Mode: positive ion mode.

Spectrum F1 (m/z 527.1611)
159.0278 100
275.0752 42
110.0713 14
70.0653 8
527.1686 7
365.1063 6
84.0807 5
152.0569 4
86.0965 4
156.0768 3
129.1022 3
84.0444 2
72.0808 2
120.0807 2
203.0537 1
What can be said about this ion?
[2M+Na]+ of C10H12N4O4; best candidate, uncertain: Deoxyinosine, O=c1[nH]cnc2c1ncn2C1CC(O)C(CO)O1. Class: Purine nucleosides. Another ion of the same compound would help confirm this. Elutes at 0.6 min.
Peaks:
365.1063: C13H18N4NaO7+
159.0278: C5H4N4NaO+
110.0713: C5H8N3+
84.0807: C5H10N+
70.0653: C4H8N+

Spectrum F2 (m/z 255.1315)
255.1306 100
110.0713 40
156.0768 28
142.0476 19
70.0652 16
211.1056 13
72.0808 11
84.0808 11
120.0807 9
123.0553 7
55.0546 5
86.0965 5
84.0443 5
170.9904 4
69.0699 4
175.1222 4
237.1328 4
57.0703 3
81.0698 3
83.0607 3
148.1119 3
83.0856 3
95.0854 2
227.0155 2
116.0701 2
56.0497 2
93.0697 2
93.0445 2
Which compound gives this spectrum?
Ion formula probably C10H20N2NaO4+. Class: Carboxylic acids and derivatives. Elutes at 0.7 min.
Peaks:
255.1306: precursor
211.1056: C8H16N2NaO3+ loss of C2H4O
142.0476: C4H9NNaO3+
123.0553: C6H7N2O+
120.0807: C8H10N+
116.0701: C5H10NO2+
95.0854: C7H11+
93.0697: C7H9+
93.0445: C5H5N2+
86.0965: C5H12N+
84.0808: C5H10N+
84.0443: C4H6NO+
83.0856: C6H11+
83.0607: C4H7N2+
81.0698: C6H9+
72.0808: C4H10N+
70.0652: C4H8N+
69.0699: C5H9+
57.0703: C4H9+
56.0497: C3H6N+
55.0546: C4H7+
Candidates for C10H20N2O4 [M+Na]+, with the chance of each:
0.07 Threonylleucine, CC(C)CC(NC(=O)C(N)C(C)O)C(=O)O
0.03 Thr-Ile, CCC(C)C(NC(=O)C(N)C(C)O)C(=O)O
0.90 not listed

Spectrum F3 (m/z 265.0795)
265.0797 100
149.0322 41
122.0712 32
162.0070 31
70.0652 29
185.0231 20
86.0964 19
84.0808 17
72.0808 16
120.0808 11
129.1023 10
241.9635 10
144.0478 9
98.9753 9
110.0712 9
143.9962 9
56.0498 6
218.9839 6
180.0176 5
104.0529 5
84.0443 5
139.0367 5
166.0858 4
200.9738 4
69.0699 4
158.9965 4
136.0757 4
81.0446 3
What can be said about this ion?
Tentatively Thymidine, Cc1cn(C2CC(O)C(CO)O2)c(=O)[nH]c1=O or a related isomer (C10H14N2O5, [M+Na]+). Class: Pyrimidine nucleosides. Elutes at 0.8 min.
Peaks:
265.0797: precursor
166.0858: C9H12NO2+ loss of CH2NNaO3
149.0322: C5H6N2NaO2+
139.0367: C5H8NaO3+
136.0757: C8H10NO+
129.1023: C6H13N2O+
120.0808: C8H10N+
86.0964: C5H12N+
84.0808: C5H10N+
84.0443: C4H6NO+
81.0446: C4H5N2+
72.0808: C4H10N+
70.0652: C4H8N+
69.0699: C5H9+
56.0498: C3H6N+
Candidates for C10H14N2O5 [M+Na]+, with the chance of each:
0.31 Thymidine, Cc1cn(C2CC(O)C(CO)O2)c(=O)[nH]c1=O
0.07 Cc1cn(C2OCC(O)C2CO)c(=O)nc1O
0.03 5-Methyl-3-deoxyuridine, Cc1cn(C2OC(CO)CC2O)c(=O)[nH]c1=O
0.59 not listed

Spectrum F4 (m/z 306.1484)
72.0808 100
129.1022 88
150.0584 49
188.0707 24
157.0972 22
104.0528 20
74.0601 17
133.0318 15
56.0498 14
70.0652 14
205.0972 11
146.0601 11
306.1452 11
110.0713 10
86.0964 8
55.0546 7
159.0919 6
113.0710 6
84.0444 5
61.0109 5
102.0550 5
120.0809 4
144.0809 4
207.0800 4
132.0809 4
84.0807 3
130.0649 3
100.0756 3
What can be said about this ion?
Ion C12H24N3O4S+, likely [M+H]+ of C12H23N3O4S; structure open. Elutes at 1.7 min.
Peaks:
306.1452: precursor
205.0972: C11H13N2O2+
159.0919: C10H11N2+
157.0972: C7H13N2O2+
150.0584: C5H12NO2S+
146.0601: C9H8NO+
144.0809: C10H10N+
133.0318: C5H9O2S+
129.1022: C6H13N2O+
120.0809: C8H10N+
113.0710: C5H9N2O+
110.0713: C5H8N3+
104.0528: C4H10NS+
102.0550: C4H8NO2+
86.0964: C5H12N+
84.0444: C4H6NO+
74.0601: C3H8NO+
72.0808: C4H10N+
70.0652: C4H8N+
61.0109: C2H5S+
56.0498: C3H6N+
55.0546: C4H7+
Candidates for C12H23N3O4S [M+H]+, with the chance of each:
0.41 Val-Gly-Met, CSCCC(NC(=O)CNC(=O)C(N)C(C)C)C(=O)O
0.59 not listed

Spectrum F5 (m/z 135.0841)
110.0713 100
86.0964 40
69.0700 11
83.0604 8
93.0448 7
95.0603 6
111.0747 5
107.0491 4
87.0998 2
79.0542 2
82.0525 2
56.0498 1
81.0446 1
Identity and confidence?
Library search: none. Formula: undetermined. Elutes at 2.0 min.

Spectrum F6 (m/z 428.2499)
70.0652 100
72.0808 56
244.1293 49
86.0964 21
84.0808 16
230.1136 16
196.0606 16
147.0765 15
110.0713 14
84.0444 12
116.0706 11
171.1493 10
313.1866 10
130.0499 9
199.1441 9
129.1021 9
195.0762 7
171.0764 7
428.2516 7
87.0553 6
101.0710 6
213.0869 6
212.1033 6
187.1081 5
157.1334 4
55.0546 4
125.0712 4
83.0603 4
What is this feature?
Ion C19H34N5O6+, likely [M+H]+ of C19H33N5O6; structure open. Elutes at 2.0 min.
Peaks:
428.2516: precursor
313.1866: C14H25N4O4+
244.1293: C10H18N3O4+
230.1136: C9H16N3O4+
213.0869: C9H13N2O4+
212.1033: C9H14N3O3+
199.1441: C10H19N2O2+
196.0606: C9H10NO4+
195.0762: C9H11N2O3+
187.1081: C8H15N2O3+
171.1493: C9H19N2O+
171.0764: C7H11N2O3+
157.1334: C8H17N2O+
147.0765: C5H11N2O3+
130.0499: C5H8NO3+
129.1021: C6H13N2O+
125.0712: C6H9N2O+
116.0706: C5H10NO2+
110.0713: C5H8N3+
101.0710: C4H9N2O+
87.0553: C3H7N2O+
86.0964: C5H12N+
84.0808: C5H10N+
84.0444: C4H6NO+
72.0808: C4H10N+
70.0652: C4H8N+
55.0546: C4H7+
Candidates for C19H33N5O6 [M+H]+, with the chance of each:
0.07 CC(C)C(N)C(=O)N1CCCC1C(=O)NCC(=O)NC(C(=O)NCC(=O)O)C(C)C
0.04 CCC(C)C(N)C(=O)NC(C)C(=O)N1CCCC1C(=O)NC(CCC(N)=O)C(=O)O (in silico)
0.89 not listed

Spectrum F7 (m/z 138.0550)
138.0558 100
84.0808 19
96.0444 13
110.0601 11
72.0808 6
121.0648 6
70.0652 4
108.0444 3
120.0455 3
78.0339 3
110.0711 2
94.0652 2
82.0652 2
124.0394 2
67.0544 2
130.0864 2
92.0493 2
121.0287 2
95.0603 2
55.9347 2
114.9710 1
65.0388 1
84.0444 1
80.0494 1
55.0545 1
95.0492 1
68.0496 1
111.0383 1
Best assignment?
The ion is C7H8NO2+. Elutes at 2.0 min.
Peaks:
138.0558: precursor
124.0394: C6H6NO2+ loss of CH2
121.0287: C7H5O2+ loss of NH3
110.0601: C6H8NO+ loss of CO
108.0444: C6H6NO+ loss of CH2O
96.0444: C5H6NO+ loss of C2H2O
95.0492: C6H7O+ loss of HNCO
94.0652: C6H8N+ loss of CO2
92.0493: C6H6N+ loss of CH2O2
84.0444: C4H6NO+ loss of C3H2O
82.0652: C5H8N+ loss of C2O2
80.0494: C5H6N+ loss of C2H2O2
78.0339: C5H4N+ loss of C2H4O2
68.0496: C4H6N+ loss of C3H2O2
67.0544: C5H7+ loss of C2HNO2
65.0388: C5H5+ loss of C2H3NO2
55.0545: C4H7+ loss of C3HNO2

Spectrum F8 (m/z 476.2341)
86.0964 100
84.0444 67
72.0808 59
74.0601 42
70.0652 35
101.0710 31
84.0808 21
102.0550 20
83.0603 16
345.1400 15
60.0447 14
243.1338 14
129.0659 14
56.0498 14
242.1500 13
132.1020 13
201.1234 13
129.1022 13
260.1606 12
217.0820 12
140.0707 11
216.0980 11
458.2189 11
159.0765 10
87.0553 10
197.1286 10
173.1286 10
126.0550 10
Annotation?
Ion C19H34N5O9+, likely [M+H]+ of C19H33N5O9; structure open. Elutes at 2.0 min.
Peaks:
345.1400: C13H21N4O7+
260.1606: C11H22N3O4+
243.1338: C11H19N2O4+
242.1500: C11H20N3O3+
217.0820: C8H13N2O5+
216.0980: C8H14N3O4+
201.1234: C9H17N2O3+
197.1286: C10H17N2O2+
173.1286: C8H17N2O2+
159.0765: C6H11N2O3+
140.0707: C7H10NO2+
132.1020: C6H14NO2+
129.1022: C6H13N2O+
129.0659: C5H9N2O2+
126.0550: C6H8NO2+
102.0550: C4H8NO2+
101.0710: C4H9N2O+
87.0553: C3H7N2O+
86.0964: C5H12N+
84.0808: C5H10N+
84.0444: C4H6NO+
83.0603: C4H7N2+
74.0601: C3H8NO+
72.0808: C4H10N+
70.0652: C4H8N+
60.0447: C2H6NO+
56.0498: C3H6N+

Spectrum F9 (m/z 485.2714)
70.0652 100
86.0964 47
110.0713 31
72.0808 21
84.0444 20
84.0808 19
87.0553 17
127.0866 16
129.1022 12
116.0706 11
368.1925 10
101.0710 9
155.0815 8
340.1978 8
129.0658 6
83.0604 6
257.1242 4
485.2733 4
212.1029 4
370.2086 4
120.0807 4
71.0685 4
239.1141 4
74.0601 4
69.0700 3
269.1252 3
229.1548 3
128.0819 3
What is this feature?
Ion C21H37N6O7+, likely [M+H]+ of C21H36N6O7; structure open. Elutes at 2.2 min.
Peaks:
485.2733: precursor
370.2086: C16H28N5O5+
368.1925: C16H26N5O5+
340.1978: C15H26N5O4+
257.1242: C10H17N4O4+
212.1029: C9H14N3O3+
155.0815: C7H11N2O2+
129.1022: C6H13N2O+
129.0658: C5H9N2O2+
127.0866: C6H11N2O+
116.0706: C5H10NO2+
110.0713: C5H8N3+
101.0710: C4H9N2O+
87.0553: C3H7N2O+
86.0964: C5H12N+
84.0808: C5H10N+
84.0444: C4H6NO+
83.0604: C4H7N2+
72.0808: C4H10N+
70.0652: C4H8N+

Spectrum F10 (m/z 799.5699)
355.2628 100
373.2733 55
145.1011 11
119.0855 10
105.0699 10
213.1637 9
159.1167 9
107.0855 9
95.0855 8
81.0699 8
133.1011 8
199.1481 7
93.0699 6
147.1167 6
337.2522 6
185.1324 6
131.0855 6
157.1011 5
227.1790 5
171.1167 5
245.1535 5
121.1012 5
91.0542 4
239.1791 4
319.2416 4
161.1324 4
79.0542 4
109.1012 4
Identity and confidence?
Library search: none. Formula: undetermined. By mass alone: 159.1167 C12H15+, 157.1011 C12H13+, 147.1167 C11H15+, 145.1011 C11H13+, 133.1011 C10H13+, 131.0855 C10H11+, 119.0855 C9H11+, 107.0855 C8H11+, 105.0699 C8H9+, 95.0855 C7H11+, 93.0699 C7H9+, 81.0699 C6H9+. Elutes at 3.0 min.

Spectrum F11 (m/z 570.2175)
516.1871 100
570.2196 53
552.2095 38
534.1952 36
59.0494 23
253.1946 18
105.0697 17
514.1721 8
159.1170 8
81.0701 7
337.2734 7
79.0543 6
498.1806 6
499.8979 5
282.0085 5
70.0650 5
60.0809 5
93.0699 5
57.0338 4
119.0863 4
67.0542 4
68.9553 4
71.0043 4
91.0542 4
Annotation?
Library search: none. Formula: undetermined. Losses from the precursor: 3 H2O to 516.1871. By mass alone: 159.1170 C12H15+, 105.0697 C8H9+, 81.0701 C6H9+, 79.0543 C6H7+, 70.0650 C4H8N+, 59.0494 C3H7O+. Elutes at 3.9 min.

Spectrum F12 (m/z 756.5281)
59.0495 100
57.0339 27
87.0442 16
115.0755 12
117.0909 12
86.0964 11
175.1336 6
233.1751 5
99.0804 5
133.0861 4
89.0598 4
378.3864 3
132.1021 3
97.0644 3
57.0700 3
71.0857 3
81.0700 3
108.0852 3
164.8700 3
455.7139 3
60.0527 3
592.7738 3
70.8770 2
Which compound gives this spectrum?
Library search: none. Formula: undetermined. By mass alone: 117.0909 C6H13O2+, 115.0755 C6H11O2+, 87.0442 C4H7O2+, 86.0964 C5H12N+, 59.0495 C3H7O+, 57.0339 C3H5O+. Elutes at 4.0 min.

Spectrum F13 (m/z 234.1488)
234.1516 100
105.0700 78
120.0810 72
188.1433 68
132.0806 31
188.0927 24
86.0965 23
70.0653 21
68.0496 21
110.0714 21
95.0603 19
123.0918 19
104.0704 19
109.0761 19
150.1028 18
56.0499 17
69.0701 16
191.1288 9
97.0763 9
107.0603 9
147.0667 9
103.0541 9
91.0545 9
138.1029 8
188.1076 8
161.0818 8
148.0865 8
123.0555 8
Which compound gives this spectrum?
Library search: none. Tentative formulas, best first: C14H20NO2+ 0.74. Top candidate: [M+H]+ of C14H19NO2. If C14H20NO2+: assigned ions: 188.1433 C13H18N+, 188.1076 C12H14NO+, 132.0806 C9H10N+, 120.0810 C8H10N+, 105.0700 C8H9+, 104.0704 C4H10NO2+, 103.0541 C8H7+, 91.0545 C7H7+, 86.0965 C5H12N+, 70.0653 C4H8N+, 69.0701 C5H9+, 68.0496 C4H6N+, 56.0499 C3H6N+. Losses from the precursor: CH2O2 to 188.1433, C2H6O to 188.1076. Elutes at 4.7 min.

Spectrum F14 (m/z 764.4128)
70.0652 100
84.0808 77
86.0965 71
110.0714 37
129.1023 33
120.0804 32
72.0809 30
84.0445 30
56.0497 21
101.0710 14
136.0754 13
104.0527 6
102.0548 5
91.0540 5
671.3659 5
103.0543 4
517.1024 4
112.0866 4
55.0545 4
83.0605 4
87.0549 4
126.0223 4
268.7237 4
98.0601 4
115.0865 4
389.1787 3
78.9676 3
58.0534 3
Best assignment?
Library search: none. Formula: undetermined. By mass alone: 136.0754 C8H10NO+, 129.1023 C6H13N2O+, 120.0804 C8H10N+, 110.0714 C5H8N3+, 102.0548 C4H8NO2+, 101.0710 C4H9N2O+, 86.0965 C5H12N+, 84.0808 C5H10N+, 84.0445 C4H6NO+, 72.0809 C4H10N+, 70.0652 C4H8N+, 56.0497 C3H6N+. Possible markers: 120.0804 (phenylalanine immonium), 110.0714 (histidine immonium), 86.0965 (leucine or isoleucine immonium). Elutes at 6.0 min.

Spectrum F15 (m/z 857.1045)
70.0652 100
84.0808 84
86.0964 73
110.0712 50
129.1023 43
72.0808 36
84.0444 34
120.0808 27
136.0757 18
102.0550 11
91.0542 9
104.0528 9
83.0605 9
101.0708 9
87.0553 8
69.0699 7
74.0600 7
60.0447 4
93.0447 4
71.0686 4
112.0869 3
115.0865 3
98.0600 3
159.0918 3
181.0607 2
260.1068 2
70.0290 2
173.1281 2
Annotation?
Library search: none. Formula: undetermined. By mass alone: 136.0757 C8H10NO+, 129.1023 C6H13N2O+, 120.0808 C8H10N+, 110.0712 C5H8N3+, 102.0550 C4H8NO2+, 101.0708 C4H9N2O+, 91.0542 C7H7+, 87.0553 C3H7N2O+, 86.0964 C5H12N+, 84.0808 C5H10N+, 84.0444 C4H6NO+, 83.0605 C4H7N2+, 74.0600 C3H8NO+, 72.0808 C4H10N+, 70.0652 C4H8N+, 69.0699 C5H9+. Possible markers: 136.0757 (tyrosine immonium), 120.0808 (phenylalanine immonium), 110.0712 (histidine immonium). Elutes at 6.0 min.

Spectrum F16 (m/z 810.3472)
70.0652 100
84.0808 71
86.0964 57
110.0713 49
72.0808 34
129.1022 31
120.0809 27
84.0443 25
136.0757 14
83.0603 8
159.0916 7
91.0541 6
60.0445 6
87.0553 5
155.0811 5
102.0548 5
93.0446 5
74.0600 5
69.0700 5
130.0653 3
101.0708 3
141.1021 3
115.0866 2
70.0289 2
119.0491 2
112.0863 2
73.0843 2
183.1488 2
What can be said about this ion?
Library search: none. Formula: undetermined. By mass alone: 159.0916 C10H11N2+, 155.0811 C7H11N2O2+, 136.0757 C8H10NO+, 129.1022 C6H13N2O+, 120.0809 C8H10N+, 110.0713 C5H8N3+, 102.0548 C4H8NO2+, 93.0446 C5H5N2+, 91.0541 C7H7+, 87.0553 C3H7N2O+, 86.0964 C5H12N+, 84.0808 C5H10N+, 84.0443 C4H6NO+, 83.0603 C4H7N2+, 74.0600 C3H8NO+, 72.0808 C4H10N+, 70.0652 C4H8N+, 60.0445 C2H6NO+. Possible markers: 120.0809 (phenylalanine immonium), 110.0713 (histidine immonium), 86.0964 (leucine or isoleucine immonium). Elutes at 6.1 min.

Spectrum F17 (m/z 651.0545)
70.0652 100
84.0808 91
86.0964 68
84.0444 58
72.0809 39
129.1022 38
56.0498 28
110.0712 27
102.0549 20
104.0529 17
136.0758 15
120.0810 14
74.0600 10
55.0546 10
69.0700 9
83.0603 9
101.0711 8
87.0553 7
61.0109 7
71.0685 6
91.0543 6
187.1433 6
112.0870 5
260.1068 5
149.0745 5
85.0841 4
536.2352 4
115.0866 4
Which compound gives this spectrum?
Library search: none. Formula: undetermined. By mass alone: 136.0758 C8H10NO+, 129.1022 C6H13N2O+, 120.0810 C8H10N+, 112.0870 C5H10N3+, 110.0712 C5H8N3+, 102.0549 C4H8NO2+, 101.0711 C4H9N2O+, 91.0543 C7H7+, 87.0553 C3H7N2O+, 86.0964 C5H12N+, 84.0808 C5H10N+, 84.0444 C4H6NO+, 83.0603 C4H7N2+, 74.0600 C3H8NO+, 72.0809 C4H10N+, 70.0652 C4H8N+, 69.0700 C5H9+, 56.0498 C3H6N+, 55.0546 C4H7+. Possible markers: 110.0712 (histidine immonium), 86.0964 (leucine or isoleucine immonium), 84.0808 (lysine or pipecolate immonium). Elutes at 6.2 min.

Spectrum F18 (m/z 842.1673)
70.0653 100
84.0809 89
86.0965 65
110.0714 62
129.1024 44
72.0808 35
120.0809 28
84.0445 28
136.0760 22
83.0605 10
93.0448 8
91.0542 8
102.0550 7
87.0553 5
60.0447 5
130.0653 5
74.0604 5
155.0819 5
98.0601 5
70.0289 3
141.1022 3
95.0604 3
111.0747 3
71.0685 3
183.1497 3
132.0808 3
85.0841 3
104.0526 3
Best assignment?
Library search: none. Formula: undetermined. By mass alone: 155.0819 C7H11N2O2+, 136.0760 C8H10NO+, 130.0653 C9H8N+, 129.1024 C6H13N2O+, 120.0809 C8H10N+, 110.0714 C5H8N3+, 102.0550 C4H8NO2+, 98.0601 C5H8NO+, 93.0448 C5H5N2+, 91.0542 C7H7+, 87.0553 C3H7N2O+, 86.0965 C5H12N+, 84.0809 C5H10N+, 84.0445 C4H6NO+, 83.0605 C4H7N2+, 74.0604 C3H8NO+, 72.0808 C4H10N+, 70.0653 C4H8N+, 60.0447 C2H6NO+. Possible markers: 136.0760 (tyrosine immonium), 120.0809 (phenylalanine immonium), 110.0714 (histidine immonium). Elutes at 6.2 min.

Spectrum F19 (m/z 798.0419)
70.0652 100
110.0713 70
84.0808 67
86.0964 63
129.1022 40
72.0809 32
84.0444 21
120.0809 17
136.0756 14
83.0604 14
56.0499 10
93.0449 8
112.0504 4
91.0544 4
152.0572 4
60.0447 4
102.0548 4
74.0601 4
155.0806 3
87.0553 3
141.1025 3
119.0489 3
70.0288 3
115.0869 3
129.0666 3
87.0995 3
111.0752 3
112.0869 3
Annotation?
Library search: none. Formula: undetermined. By mass alone: 136.0756 C8H10NO+, 129.1022 C6H13N2O+, 120.0809 C8H10N+, 110.0713 C5H8N3+, 93.0449 C5H5N2+, 86.0964 C5H12N+, 84.0808 C5H10N+, 84.0444 C4H6NO+, 83.0604 C4H7N2+, 72.0809 C4H10N+, 70.0652 C4H8N+, 56.0499 C3H6N+. Possible markers: 120.0809 (phenylalanine immonium), 110.0713 (histidine immonium), 86.0964 (leucine or isoleucine immonium). Elutes at 6.2 min.

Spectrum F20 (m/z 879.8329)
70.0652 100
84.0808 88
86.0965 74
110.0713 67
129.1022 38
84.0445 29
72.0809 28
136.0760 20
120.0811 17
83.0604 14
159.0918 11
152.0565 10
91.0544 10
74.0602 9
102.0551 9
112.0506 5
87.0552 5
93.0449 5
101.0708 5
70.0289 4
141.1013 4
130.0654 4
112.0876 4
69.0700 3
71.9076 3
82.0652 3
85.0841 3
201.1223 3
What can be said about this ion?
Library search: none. Formula: undetermined. By mass alone: 159.0918 C10H11N2+, 136.0760 C8H10NO+, 129.1022 C6H13N2O+, 120.0811 C8H10N+, 112.0506 C4H6N3O+, 110.0713 C5H8N3+, 102.0551 C4H8NO2+, 91.0544 C7H7+, 87.0552 C3H7N2O+, 86.0965 C5H12N+, 84.0808 C5H10N+, 84.0445 C4H6NO+, 83.0604 C4H7N2+, 74.0602 C3H8NO+, 72.0809 C4H10N+, 70.0652 C4H8N+. Possible markers: 136.0760 (tyrosine immonium), 120.0811 (phenylalanine immonium), 110.0713 (histidine immonium). Elutes at 6.3 min.

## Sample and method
Source: Mus musculus
MS platform: Q Exactive
Time: 89 days post infection
Method: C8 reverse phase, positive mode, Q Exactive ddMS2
Treatment: Trypanosoma cruzi infection
Material: small intestine contents
Dataset: Mice GIMap Small-Intestine Positive
Repository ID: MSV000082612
